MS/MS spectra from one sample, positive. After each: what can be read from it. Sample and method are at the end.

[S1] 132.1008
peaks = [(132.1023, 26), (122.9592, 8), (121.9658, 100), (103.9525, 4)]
Tentative composition C6H14NO2+. A better scan would help confirm this. Much of the strong signal is not assigned to this ion. Retention time: 531 s.

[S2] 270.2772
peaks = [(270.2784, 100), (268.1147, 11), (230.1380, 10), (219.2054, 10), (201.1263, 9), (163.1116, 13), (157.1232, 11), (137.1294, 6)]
Tentative composition C17H36NO+. A better scan would help confirm this. Retention time: 531 s.

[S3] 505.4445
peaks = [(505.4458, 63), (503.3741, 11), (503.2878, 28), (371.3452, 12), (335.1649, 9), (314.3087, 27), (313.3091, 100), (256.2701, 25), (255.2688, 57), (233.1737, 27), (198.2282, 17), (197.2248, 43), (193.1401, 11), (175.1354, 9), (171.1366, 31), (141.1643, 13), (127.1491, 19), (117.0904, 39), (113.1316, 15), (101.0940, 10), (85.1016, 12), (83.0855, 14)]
Tentative composition C29H61O6+. Estimated probability 0.55. Retention time: 532 s.
Fragment ions: 505.4458 C29H61O6+ (precursor) | 313.3091 C20H41O2+ | 255.2688 C17H35O+ | 233.1737 C12H25O4+ | 197.2248 C14H29+ | 171.1366 C10H19O2+ | 141.1643 C10H21+ | 127.1491 C9H19+ | 117.0904 C6H13O2+ | 113.1316 C8H17+ | 85.1016 C6H13+ | 83.0855 C6H11+
Ranked candidates for C29H60O6 [M+H]+: 14% CCCCCCCCCCCCCCOCC(C)OCC(C)OCC(C)OCC(C)OCC(C)O (in silico) | 86% something else

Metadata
Species: Homo sapiens
Mass spectrometer: maXis
Preparation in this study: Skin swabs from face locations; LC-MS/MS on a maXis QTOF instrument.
Material: facial skin swab
Treatment: Colgate facial cleanser
Time: day 14, 84 hours after use
Project: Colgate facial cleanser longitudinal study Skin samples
Keywords: Facial cleanser, skin, temporal
Accession: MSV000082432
